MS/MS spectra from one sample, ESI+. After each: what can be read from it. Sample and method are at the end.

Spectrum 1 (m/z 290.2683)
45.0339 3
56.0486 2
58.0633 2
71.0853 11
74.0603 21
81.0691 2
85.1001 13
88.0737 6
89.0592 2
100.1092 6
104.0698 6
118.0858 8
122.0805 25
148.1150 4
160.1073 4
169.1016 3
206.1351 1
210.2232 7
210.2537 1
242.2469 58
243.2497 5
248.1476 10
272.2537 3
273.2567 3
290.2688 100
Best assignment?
[M+H]+ of C16H35NO3; a weak lead is N,N-bis(2-hydroxyethyl)dodecan-1-amine oxide, CCCCCCCCCCCC[N+]([O-])(CCO)CCO or something close to it. Class: Organonitrogen compounds. (p = 0.50). RT 15 s.
Chance of each structure for C16H35NO3 [M+H]+: N,N-bis(2-hydroxyethyl)dodecan-1-amine oxide, CCCCCCCCCCCC[N+]([O-])(CCO)CCO (0.29); something else (0.71)
Peak formulas, by exact mass: 45.0339: C2H5O+; 56.0486: C3H6N+; 71.0853: C5H11+; 74.0603: C3H8NO+; 85.1001: C6H13+; 104.0698: C4H10NO2+; 118.0858: C5H12NO2+; 122.0805: C4H12NO3+; 242.2469: C15H32NO+; 290.2688: C16H36NO3+ precursor

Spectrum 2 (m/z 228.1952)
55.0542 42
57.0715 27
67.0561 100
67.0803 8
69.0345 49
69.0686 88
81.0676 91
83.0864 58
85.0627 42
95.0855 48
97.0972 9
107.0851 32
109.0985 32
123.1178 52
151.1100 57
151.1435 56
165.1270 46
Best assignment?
Ion formula C13H26NO2+; adduct and structure open. A better scan would help confirm this. RT 21 s.

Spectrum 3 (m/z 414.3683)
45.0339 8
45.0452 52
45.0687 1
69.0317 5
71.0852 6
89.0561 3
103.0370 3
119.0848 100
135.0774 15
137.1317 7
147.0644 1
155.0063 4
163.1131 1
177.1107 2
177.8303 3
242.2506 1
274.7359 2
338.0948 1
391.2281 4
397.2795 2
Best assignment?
Low-mass fragments fit 71.0852 C5H11+, 45.0339 C2H5O+. Ranked ion formulas (unconfirmed): C23H48N3O3+ (72% of fragment height). RT 21 s.

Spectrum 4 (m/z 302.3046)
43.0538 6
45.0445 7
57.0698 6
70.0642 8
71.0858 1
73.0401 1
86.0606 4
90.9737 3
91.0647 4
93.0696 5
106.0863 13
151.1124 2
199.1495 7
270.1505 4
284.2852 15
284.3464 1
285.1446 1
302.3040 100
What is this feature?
C18H40NO2+; most likely C18H39NO2 as [M+H]+. No structure assigned. Class: Fatty Acyls. (p = 0.76). RT 26 s.
Peak formulas, by exact mass: 43.0538: C3H7+; 57.0698: C4H9+; 70.0642: C4H8N+; 71.0858: C5H11+; 86.0606: C4H8NO+; 93.0696: C7H9+; 106.0863: C4H12NO2+; 302.3040: C18H40NO2+ precursor

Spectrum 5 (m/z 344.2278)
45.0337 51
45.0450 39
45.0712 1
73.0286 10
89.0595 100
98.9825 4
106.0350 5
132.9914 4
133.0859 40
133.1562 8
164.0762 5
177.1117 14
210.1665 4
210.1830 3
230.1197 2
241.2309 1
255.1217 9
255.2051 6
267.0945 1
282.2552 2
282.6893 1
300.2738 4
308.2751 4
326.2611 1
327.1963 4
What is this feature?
[M+NH4]+ of C14H30O8, probably heptaethylene glycol, OCCOCCOCCOCCOCCOCCOCCO. Class: Organooxygen compounds. A better scan would help confirm this. (p = 0.83). RT 30 s.
Chance of each structure for C14H30O8 [M+NH4]+: heptaethylene glycol, OCCOCCOCCOCCOCCOCCOCCO (0.83); something else (0.17)
Peak formulas, by exact mass: 45.0337: C2H5O+; 73.0286: C3H5O2+; 89.0595: C4H9O2+ (*CCOCCO); 133.0859: C6H13O3+ (*CCOCCOCCO); 177.1117: C8H17O4+ (*CCOCCOCCOCCO)

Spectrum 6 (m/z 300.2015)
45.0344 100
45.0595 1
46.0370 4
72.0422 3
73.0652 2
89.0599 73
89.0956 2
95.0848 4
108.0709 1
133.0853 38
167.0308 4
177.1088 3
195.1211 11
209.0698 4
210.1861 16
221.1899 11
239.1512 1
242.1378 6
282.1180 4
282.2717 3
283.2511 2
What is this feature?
[M+NH4]+ of C12H26O7, probably Hexaethylene glycol, OCCOCCOCCOCCOCCOCCO. (p = 0.88). RT 30 s.
Chance of each structure for C12H26O7 [M+NH4]+: Hexaethylene glycol, OCCOCCOCCOCCOCCOCCO (0.88); something else (0.12)
Peak formulas, by exact mass: 45.0344: C2H5O+; 89.0599: C4H9O2+ (*CCOCCO); 95.0848: C7H11+; 133.0853: C6H13O3+ (*CCOCCOCCO)

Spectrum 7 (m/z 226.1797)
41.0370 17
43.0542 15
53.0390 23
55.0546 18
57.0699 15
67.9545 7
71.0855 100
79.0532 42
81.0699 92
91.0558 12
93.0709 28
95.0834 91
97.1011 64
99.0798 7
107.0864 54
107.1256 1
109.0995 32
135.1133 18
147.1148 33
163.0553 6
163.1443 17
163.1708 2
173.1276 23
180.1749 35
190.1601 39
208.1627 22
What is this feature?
Ion formula probably C13H24NO2+. (p = 0.90). RT 31 s.
Peak formulas, by exact mass: 43.0542: C3H7+; 53.0390: C4H5+; 55.0546: C4H7+; 57.0699: C4H9+; 71.0855: C5H11+; 79.0532: C6H7+; 81.0699: C6H9+; 93.0709: C7H9+; 97.1011: C7H13+; 99.0798: C6H11O+; 107.0864: C8H11+; 180.1749: C12H22N+; 190.1601: C13H20N+

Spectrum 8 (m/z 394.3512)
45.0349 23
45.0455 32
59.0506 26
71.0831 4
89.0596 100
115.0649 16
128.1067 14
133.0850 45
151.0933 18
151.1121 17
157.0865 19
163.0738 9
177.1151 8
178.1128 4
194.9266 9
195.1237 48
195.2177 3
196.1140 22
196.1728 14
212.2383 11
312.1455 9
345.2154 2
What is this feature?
C21H48NO5+; most likely C21H44O5 as [M+NH4]+. No structure assigned. Class: Organooxygen compounds. A better scan would help confirm this. (p = 0.89). RT 33 s.
Chance of each structure for C21H44O5 [M+NH4]+: 2-[2-[2-(2-tridecoxyethoxy)ethoxy]ethoxy]ethanol, CCCCCCCCCCCCCOCCOCCOCCOCCO (0.14); CCCCCCCCCCCC(C)OCCOCCOCCOCCO (in silico) (0.03); something else (0.83)
Peak formulas, by exact mass: 151.1121: C10H15O+; 157.0865: C8H13O3+; 195.1237: C8H19O5+; 212.2383: C14H30N+

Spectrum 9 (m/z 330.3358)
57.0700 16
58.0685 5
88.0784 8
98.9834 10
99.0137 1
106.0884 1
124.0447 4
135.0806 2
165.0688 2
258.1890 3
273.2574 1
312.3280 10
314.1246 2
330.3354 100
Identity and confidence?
Ion formula C20H44NO2+; adduct and structure open. RT 34 s.

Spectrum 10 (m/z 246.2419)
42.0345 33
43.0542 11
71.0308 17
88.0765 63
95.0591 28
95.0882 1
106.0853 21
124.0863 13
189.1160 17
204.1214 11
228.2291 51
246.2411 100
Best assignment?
C14H32NO2+; most likely C14H31NO2 as [M+H]+. No structure assigned. RT 35 s.

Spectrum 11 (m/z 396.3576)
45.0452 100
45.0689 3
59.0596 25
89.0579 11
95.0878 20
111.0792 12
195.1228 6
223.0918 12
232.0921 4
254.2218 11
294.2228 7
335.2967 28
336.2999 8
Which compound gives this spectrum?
Ranked ion formulas (unconfirmed): C23H46N3O2+ (70% of fragment height). The first would be C23H45N3O2 as [M+H]+. If C23H46N3O2+: fragments: 335.2967 C22H39O2+, 254.2218 C14H28N3O+, 59.0596 C2H7N2+. RT 37 s.

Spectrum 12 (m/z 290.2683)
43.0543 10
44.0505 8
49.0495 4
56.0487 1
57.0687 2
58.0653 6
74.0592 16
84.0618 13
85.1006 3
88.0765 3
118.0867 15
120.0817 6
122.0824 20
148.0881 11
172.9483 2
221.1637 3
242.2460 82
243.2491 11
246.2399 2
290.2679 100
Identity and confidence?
C16H36NO3+; most likely C16H35NO3 as [M+H]+. No structure assigned. Class: Organonitrogen compounds. (p = 0.75). RT 48 s.
Chance of each structure for C16H35NO3 [M+H]+: N,N-bis(2-hydroxyethyl)dodecan-1-amine oxide, CCCCCCCCCCCC[N+]([O-])(CCO)CCO (0.38); something else (0.62)
Peak formulas, by exact mass: 43.0543: C3H7+; 44.0505: C2H6N+; 58.0653: C3H8N+; 74.0592: C3H8NO+; 118.0867: C5H12NO2+; 242.2460: C15H32NO+; 290.2679: C16H36NO3+ precursor

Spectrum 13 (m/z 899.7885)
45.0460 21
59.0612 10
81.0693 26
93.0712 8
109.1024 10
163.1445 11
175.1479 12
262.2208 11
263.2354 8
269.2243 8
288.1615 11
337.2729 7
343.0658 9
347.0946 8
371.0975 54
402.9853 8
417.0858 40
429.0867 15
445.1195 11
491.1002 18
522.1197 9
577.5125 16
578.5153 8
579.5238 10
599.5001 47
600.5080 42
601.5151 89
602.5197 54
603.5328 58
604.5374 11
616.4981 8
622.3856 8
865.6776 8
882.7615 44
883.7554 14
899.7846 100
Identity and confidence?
Precursor loses NH3 to 882.7615. Low-mass fragments fit 81.0693 C6H9+, 59.0612 C2H7N2+. RT 53 s.

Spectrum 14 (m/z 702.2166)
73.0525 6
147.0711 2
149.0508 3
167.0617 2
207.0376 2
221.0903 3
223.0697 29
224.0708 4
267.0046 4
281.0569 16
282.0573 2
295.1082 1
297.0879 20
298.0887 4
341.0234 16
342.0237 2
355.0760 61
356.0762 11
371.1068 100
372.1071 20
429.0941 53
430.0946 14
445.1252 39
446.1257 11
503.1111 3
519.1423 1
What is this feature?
Likely siloxane background ion. (p = 0.95). RT 54 s.

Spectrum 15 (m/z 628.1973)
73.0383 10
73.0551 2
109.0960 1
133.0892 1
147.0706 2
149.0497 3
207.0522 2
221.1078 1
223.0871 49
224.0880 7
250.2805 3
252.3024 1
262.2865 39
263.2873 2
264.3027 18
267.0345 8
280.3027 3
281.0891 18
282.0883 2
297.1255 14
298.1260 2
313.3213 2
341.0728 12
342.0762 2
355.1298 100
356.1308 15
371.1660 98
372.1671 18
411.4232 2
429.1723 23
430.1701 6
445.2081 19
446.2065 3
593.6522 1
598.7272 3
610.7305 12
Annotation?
Likely siloxane background ion. A better scan would help confirm this. (p = 0.93). RT 56 s.

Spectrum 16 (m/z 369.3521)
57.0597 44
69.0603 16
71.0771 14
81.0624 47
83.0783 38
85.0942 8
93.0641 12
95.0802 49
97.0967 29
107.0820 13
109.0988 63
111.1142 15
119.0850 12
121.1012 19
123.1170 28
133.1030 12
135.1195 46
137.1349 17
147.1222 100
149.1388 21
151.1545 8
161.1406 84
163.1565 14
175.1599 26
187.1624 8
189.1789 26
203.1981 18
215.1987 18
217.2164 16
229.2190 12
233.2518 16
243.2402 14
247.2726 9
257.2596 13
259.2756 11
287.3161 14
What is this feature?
Ion formula probably C27H45+. A better scan would help confirm this. Much of the strong signal is not assigned to this ion. RT 57 s.

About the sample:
Source: Homo sapiens
MS platform: 6545 Q-TOF LC/MS
Study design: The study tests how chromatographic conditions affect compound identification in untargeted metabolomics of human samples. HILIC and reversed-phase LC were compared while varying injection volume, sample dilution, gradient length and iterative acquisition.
Run details: dose: 20 uL injection
Title: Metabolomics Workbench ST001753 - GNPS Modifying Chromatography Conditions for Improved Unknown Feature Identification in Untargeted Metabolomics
